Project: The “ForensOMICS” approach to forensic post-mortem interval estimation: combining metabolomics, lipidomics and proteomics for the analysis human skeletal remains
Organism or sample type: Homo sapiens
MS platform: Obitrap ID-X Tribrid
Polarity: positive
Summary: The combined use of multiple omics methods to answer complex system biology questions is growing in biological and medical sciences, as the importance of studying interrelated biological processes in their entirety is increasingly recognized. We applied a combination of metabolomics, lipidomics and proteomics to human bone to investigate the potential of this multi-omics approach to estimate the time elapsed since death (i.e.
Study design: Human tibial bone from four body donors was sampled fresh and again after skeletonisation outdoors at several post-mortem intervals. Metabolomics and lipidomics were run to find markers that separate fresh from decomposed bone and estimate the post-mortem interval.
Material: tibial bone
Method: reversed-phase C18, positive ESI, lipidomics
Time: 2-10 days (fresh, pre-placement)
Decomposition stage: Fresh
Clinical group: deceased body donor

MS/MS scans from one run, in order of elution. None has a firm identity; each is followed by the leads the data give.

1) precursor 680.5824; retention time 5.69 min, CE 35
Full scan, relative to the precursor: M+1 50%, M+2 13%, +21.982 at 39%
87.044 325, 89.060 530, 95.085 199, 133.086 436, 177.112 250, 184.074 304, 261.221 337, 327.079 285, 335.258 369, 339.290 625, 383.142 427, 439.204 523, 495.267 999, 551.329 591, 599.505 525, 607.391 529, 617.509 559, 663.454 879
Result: Low-mass fragments fit 95.085 C7H11+, 89.060 C4H9O2+, 87.044 C4H7O2+. Often a marker: 89.060 (polyethylene glycol unit); isomers are possible.

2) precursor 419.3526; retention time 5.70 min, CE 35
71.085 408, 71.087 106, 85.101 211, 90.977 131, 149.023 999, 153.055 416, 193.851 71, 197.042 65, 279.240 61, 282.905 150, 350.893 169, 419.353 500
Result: Tentative composition C27H47O3+. A better scan would help confirm this. The spectrum may be mixed.

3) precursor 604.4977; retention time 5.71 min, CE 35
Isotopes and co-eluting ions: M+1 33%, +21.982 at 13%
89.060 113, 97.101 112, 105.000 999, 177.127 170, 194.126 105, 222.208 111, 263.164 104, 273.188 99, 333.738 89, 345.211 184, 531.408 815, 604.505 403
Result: Low-mass fragments fit 97.101 C7H13+, 89.060 C4H9O2+. Candidate ion formulas, none certain: C34H70NO5S+ (72% of fragment height).

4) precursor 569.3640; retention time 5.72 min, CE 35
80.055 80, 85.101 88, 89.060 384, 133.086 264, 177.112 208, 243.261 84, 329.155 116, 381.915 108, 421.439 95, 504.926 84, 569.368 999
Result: Low-mass fragments fit 89.060 C4H9O2+, 85.101 C6H13+. Often a marker: 89.060 (polyethylene glycol unit); isomers are possible.

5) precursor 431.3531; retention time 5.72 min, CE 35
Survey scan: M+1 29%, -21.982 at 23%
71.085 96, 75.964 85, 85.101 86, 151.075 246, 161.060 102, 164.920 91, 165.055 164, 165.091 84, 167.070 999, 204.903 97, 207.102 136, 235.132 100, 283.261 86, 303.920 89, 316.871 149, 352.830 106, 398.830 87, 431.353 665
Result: Likely formula C28H46O3 ([M+H]+, ion C28H47O3+). A better scan would help confirm this.
Assigned peaks: 71.085: C5H11+; 85.101: C6H13+; 151.075: C9H11O2+; 161.060: C10H9O2+; 165.055: C9H9O3+; 165.091: C10H13O2+; 167.070: C9H11O3+; 207.102: C12H15O3+; 235.132: C14H19O3+; 431.353: precursor
Candidates for C28H46O3 [M+H]+, with the chance of each: 0.23 CC(=CCC1=C(O)C(C)=C(C)C(=O)C1=O)CCCC(C)CCCC(C)CCCC(C)C; 0.17 CC1=C(C)C2=C(CCC(C)(CCCC(C)CCCC(C)CCCC(C)C)O2)C(=O)C1=O; 0.03 2-hexadecyl-2,7,8-trimethyl-3,4-dihydrochromene-5,6-dione, CCCCCCCCCCCCCCCCC1(C)CCC2=C(O1)C(C)=C(C)C(=O)C2=O; 0.57 other

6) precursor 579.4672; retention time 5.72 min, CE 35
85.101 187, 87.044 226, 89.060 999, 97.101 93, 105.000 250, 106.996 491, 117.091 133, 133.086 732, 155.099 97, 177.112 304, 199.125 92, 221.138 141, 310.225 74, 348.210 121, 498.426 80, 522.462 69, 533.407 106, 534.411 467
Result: Low-mass fragments fit 117.091 C6H13O2+, 97.101 C7H13+, 89.060 C4H9O2+, 87.044 C4H7O2+, 85.101 C6H13+. Often a marker: 89.060 (polyethylene glycol unit); isomers are possible. The spectrum may be mixed.

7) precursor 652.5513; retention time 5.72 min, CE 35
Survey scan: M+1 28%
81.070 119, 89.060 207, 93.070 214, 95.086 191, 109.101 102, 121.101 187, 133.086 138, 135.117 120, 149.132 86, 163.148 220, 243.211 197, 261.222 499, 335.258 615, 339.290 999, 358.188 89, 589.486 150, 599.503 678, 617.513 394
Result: Tentative composition C39H74NO6+.
Assigned peaks: 81.070: C6H9+; 93.070: C7H9+; 95.086: C7H11+; 109.101: C8H13+; 121.101: C9H13+; 135.117: C10H15+; 149.132: C11H17+; 163.148: C12H19+; 243.211: C18H27+; 261.222: C18H29O+; 335.258: C21H35O3+; 339.290: C21H39O3+; 599.503: C39H67O4+ (2 H2O + NH3 lost); 617.513: C39H69O5+ (H2O + NH3 lost)

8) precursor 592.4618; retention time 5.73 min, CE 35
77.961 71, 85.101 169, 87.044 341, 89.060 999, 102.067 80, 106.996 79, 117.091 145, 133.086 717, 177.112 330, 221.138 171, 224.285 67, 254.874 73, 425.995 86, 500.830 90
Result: Low-mass fragments fit 117.091 C6H13O2+, 89.060 C4H9O2+, 87.044 C4H7O2+, 85.101 C6H13+. Often a marker: 89.060 (polyethylene glycol unit); isomers are possible. The spectrum may be mixed.

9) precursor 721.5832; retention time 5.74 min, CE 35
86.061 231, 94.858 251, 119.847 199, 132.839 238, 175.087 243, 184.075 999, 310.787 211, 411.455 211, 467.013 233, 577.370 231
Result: Tentative composition C39H82N2O7P+. A better scan would help confirm this.

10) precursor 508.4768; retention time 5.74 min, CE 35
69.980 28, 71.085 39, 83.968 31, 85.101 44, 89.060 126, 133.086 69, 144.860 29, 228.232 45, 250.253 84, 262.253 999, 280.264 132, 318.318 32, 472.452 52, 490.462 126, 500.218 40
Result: Low-mass fragments fit 89.060 C4H9O2+. The spectrum may be mixed.

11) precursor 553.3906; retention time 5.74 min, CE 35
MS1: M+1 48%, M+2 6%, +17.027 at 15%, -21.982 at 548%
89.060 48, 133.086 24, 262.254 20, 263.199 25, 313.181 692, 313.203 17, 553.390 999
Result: Tentative composition C30H58NaO5S+. This ion alone may not settle the call.
Assigned peaks: 313.181: C15H30NaO3S+; 553.390: precursor

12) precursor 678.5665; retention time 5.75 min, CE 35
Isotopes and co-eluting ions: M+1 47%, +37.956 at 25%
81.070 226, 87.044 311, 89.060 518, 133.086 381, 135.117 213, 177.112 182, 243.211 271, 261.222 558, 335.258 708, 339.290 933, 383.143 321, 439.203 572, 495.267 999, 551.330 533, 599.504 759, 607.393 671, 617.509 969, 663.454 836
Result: Ion formula C41H76NO6+; adduct and structure open.

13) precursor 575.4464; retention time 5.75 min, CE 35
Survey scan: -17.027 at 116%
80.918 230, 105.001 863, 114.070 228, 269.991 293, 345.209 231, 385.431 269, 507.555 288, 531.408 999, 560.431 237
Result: Tentative composition C27H63N2O10+. This ion alone may not settle the call.

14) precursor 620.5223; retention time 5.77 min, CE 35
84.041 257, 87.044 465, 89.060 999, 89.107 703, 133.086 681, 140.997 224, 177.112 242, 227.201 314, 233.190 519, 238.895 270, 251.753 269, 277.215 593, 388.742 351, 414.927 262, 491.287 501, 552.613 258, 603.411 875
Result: Low-mass fragments fit 89.107 C4H13N2+, 89.060 C4H9O2+, 87.044 C4H7O2+. Often a marker: 89.060 (polyethylene glycol unit); isomers are possible. The spectrum may be mixed.

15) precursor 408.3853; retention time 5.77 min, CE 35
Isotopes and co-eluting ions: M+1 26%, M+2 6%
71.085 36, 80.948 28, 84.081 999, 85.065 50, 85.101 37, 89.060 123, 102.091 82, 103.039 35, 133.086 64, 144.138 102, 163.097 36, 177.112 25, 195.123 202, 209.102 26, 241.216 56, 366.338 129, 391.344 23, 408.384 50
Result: Neutral losses: C3H6 to 366.338. Low-mass fragments fit 144.138 C8H18NO+, 102.091 C5H12NO+, 89.060 C4H9O2+, 85.065 C5H9O+, 84.081 C5H10N+. Often a marker: 84.081 (lysine or pipecolate immonium); isomers are possible. Candidate ion formulas, none certain: C26H50NO2+ (61% of fragment height).

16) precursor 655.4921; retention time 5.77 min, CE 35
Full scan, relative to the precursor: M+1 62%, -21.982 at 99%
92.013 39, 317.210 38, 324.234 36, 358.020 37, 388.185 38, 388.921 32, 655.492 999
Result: Tentative composition C39H68NaO6+. A better scan would help confirm this.

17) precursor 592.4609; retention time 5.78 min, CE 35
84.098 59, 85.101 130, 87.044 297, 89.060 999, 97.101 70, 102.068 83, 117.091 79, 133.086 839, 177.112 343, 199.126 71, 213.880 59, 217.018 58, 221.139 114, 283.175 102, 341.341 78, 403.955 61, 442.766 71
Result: Low-mass fragments fit 117.091 C6H13O2+, 97.101 C7H13+, 89.060 C4H9O2+, 87.044 C4H7O2+, 85.101 C6H13+. Often a marker: 89.060 (polyethylene glycol unit); isomers are possible. The spectrum may be mixed.

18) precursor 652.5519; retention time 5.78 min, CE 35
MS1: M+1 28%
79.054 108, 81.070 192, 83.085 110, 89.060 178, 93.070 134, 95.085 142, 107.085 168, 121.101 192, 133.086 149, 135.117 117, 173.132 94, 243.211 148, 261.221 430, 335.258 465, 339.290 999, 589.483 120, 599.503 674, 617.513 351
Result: Tentative composition C39H74NO6+.
Assigned peaks: 79.054: C6H7+; 81.070: C6H9+; 83.085: C6H11+; 93.070: C7H9+; 95.085: C7H11+; 107.085: C8H11+; 121.101: C9H13+; 135.117: C10H15+; 173.132: C13H17+; 243.211: C18H27+; 261.221: C18H29O+; 335.258: C21H35O3+; 339.290: C21H39O3+; 589.483: C37H65O5+ (C2H9NO lost); 599.503: C39H67O4+ (2 H2O + NH3 lost); 617.513: C39H69O5+ (H2O + NH3 lost)

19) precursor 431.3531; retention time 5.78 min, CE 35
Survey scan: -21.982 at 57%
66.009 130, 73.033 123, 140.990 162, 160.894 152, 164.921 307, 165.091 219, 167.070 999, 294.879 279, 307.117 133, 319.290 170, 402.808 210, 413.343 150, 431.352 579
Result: Ion formula C28H47O3+; adduct and structure open. A better scan would help confirm this.

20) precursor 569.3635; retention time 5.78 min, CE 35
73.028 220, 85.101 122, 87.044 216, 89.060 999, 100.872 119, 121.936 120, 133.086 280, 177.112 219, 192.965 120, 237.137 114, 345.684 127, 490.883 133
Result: Low-mass fragments fit 89.060 C4H9O2+, 87.044 C4H7O2+, 85.101 C6H13+, 73.028 C3H5O2+. Often a marker: 89.060 (polyethylene glycol unit); isomers are possible.

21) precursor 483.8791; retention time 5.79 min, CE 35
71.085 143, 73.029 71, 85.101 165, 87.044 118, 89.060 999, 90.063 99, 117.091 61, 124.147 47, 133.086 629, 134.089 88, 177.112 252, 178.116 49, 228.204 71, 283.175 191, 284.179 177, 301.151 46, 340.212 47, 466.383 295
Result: Low-mass fragments fit 117.091 C6H13O2+, 89.060 C4H9O2+, 87.044 C4H7O2+, 85.101 C6H13+, 73.029 C3H5O2+, 71.085 C5H11+. Often a marker: 89.060 (polyethylene glycol unit); isomers are possible. The spectrum may be mixed.

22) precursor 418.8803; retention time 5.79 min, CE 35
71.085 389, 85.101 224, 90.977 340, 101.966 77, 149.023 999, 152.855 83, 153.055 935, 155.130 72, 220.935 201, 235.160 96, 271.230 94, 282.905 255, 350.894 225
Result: Low-mass fragments fit 153.055 C8H9O3+, 85.101 C6H13+, 71.085 C5H11+. The spectrum may be mixed.

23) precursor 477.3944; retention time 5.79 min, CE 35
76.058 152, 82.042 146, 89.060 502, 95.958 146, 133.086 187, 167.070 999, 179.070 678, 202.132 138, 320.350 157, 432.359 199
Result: Tentative composition C30H53O4+. The spectrum may be mixed.
Assigned peaks: 167.070: C9H11O3+; 179.070: C10H11O3+; 432.359: C28H48O3+•

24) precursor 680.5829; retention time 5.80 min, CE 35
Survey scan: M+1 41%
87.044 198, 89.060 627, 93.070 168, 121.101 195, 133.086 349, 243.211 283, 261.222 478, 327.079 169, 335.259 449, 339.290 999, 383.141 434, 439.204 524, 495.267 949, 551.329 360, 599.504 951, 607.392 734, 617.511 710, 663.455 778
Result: Likely formula C41H74O6 ([M+NH4]+, ion C41H78NO6+).
Assigned peaks: 87.044: C4H7O2+; 93.070: C7H9+; 121.101: C9H13+; 243.211: C18H27+; 261.222: C18H29O+; 335.259: C21H35O3+; 339.290: C21H39O3+; 599.504: C39H67O4+ (C2H11NO2 lost)

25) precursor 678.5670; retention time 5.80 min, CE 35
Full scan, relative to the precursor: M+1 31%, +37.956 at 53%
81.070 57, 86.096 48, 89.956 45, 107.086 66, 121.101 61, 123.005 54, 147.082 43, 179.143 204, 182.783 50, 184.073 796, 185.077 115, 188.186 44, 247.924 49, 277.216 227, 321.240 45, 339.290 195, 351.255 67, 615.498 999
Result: Low-mass fragments fit 121.101 C9H13+, 107.086 C8H11+, 81.070 C6H9+.
